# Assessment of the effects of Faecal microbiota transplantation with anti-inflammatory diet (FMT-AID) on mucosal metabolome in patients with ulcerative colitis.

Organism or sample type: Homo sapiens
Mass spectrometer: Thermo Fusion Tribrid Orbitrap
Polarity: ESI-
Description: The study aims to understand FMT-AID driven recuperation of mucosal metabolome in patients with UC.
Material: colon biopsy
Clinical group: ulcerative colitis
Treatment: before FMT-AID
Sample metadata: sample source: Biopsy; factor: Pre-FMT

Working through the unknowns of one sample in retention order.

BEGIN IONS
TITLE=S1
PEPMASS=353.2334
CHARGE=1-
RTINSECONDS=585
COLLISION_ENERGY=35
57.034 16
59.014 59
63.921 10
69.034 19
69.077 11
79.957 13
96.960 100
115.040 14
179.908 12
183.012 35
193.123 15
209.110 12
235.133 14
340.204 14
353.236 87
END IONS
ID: No confident formula. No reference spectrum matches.

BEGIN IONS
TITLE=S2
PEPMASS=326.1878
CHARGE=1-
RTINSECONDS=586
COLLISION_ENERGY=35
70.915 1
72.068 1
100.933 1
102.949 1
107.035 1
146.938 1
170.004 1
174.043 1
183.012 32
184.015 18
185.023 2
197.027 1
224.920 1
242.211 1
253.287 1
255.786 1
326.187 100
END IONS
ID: [M-H]- of C18H30O3S; a weak lead is 4-dodecan-6-ylbenzenesulfonic acid, CCCCCCC(CCCCC)c1ccc(S(=O)(=O)O)cc1 or something close to it. Class: Benzene and substituted derivatives. What was isolated is the M+1 isotope of that ion.

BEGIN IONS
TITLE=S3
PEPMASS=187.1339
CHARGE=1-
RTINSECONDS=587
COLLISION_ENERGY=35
70.076 6
107.050 10 C7H7O- (loss of C3H12O2)
119.872 7
122.045 6
125.097 11 C8H13O- (loss of C2H6O2)
141.128 100 C9H17O- (loss of CH2O2)
162.074 6
170.176 6
172.009 7
178.789 6
187.134 64 precursor
END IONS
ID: Ion formula C10H19O3-; adduct and structure open. This scan alone may not settle the call.

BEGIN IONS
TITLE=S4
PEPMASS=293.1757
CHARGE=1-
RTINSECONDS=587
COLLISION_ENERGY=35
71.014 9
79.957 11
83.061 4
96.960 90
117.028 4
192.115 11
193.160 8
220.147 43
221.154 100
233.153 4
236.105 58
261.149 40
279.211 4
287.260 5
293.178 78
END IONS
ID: Precursor loses CH4O to 261.149. No confident formula. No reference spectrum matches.

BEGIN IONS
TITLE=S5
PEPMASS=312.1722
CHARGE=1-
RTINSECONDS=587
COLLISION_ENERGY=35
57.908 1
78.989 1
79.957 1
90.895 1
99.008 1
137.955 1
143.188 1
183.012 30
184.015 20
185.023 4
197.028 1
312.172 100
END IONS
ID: Ion C17H27O3S-, likely [M-H]- of C17H28O3S; structure open. Class: Benzene and substituted derivatives. What was isolated is the M+1 isotope of that ion.

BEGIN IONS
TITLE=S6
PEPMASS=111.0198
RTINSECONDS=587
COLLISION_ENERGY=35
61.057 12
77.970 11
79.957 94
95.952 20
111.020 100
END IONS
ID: Likely inorganic or metal-containing ion.

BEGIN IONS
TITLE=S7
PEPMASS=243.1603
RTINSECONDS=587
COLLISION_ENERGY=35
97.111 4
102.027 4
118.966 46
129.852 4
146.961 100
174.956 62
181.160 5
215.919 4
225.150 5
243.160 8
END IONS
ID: Ion formula C13H23O4-; adduct and structure open. This scan alone may not settle the call. Much of the strong signal is not assigned to this ion. The spectrum may be mixed.

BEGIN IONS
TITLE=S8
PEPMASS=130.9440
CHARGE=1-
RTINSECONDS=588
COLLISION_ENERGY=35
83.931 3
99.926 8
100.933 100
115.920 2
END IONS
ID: Likely inorganic or metal-containing ion.

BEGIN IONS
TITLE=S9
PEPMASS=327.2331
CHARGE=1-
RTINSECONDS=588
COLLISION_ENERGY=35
59.014 100 C2H3O2-
71.013 8 C3H3O2-
102.949 6
107.086 6 C8H11-
121.102 10 C9H13-
135.118 5 C10H15- (loss of C12H16O2)
146.939 8
163.148 5 C12H19- (loss of C10H12O2)
175.002 4
177.164 7 C13H21- (loss of C9H10O2)
183.012 18
184.015 10
185.008 65
186.016 12
228.780 5
229.196 26 C17H25- (loss of C5H6O2)
282.746 5
283.243 80 C21H31- (loss of CO2)
327.233 46 precursor
END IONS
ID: Ion C22H31O2-, likely [M-H]- of C22H32O2; structure open. Class: Fatty Acyls.

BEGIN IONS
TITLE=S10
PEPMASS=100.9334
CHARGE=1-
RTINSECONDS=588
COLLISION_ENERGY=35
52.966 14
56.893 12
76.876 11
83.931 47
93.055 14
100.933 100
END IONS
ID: Likely inorganic or metal-containing ion.

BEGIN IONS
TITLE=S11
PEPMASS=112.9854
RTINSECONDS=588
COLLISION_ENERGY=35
68.995 100 CF3- (loss of CO2)
84.990 5 CF3O- (loss of CO)
112.985 5 precursor
END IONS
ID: [M-H]- of C2HF3O2; a weak lead is Trifluoroacetic acid, O=C(O)C(F)(F)F or something close to it. Class: Carboxylic acids and derivatives.
Structure candidates for C2HF3O2 [M-H]-, most likely first: Trifluoroacetic acid, O=C(O)C(F)(F)F (0.48); other (0.52)

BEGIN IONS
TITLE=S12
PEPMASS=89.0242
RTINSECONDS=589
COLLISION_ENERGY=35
59.014 3 C2H3O2- (loss of CH2O)
63.056 2
71.014 5 C3H3O2- (loss of H2O)
89.024 100 precursor
END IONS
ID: Best ion formula, uncertain: C3H5O3-.
Structure candidates for C3H6O3 [M-H]-, most likely first: 2-(hydroxymethyl)oxiran-2-ol, OCC1(O)CO1 (0.12); Glyceraldehyde, O=CC(O)CO (0.03); other (0.85)

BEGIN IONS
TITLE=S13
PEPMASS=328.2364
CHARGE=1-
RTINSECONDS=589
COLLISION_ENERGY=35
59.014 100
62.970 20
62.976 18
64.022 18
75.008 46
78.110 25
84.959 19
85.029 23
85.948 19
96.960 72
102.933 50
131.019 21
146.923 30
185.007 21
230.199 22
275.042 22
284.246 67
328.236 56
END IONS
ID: Ion formula C22H31O2-; adduct and structure open. What was isolated is the M+1 isotope of that ion.

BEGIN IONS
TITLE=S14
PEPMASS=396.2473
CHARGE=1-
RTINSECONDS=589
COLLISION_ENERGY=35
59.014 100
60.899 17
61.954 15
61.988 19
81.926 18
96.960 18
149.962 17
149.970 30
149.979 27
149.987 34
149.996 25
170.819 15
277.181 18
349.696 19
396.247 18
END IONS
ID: Ion formula C22H35O6-; adduct and structure open. What was isolated is the M+1 isotope of that ion.

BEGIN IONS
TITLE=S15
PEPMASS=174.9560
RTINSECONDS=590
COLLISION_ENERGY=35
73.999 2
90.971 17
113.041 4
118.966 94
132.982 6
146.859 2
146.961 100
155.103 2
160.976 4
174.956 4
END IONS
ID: Probably not a sample metabolite as such: calcium adduct ion, CaC3H3O6-.

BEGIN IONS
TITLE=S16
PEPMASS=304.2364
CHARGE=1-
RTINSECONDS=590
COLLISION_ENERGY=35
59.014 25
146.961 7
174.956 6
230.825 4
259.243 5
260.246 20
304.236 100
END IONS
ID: Ion formula C20H31O2-; adduct and structure open. What was isolated is the M+1 isotope of that ion.
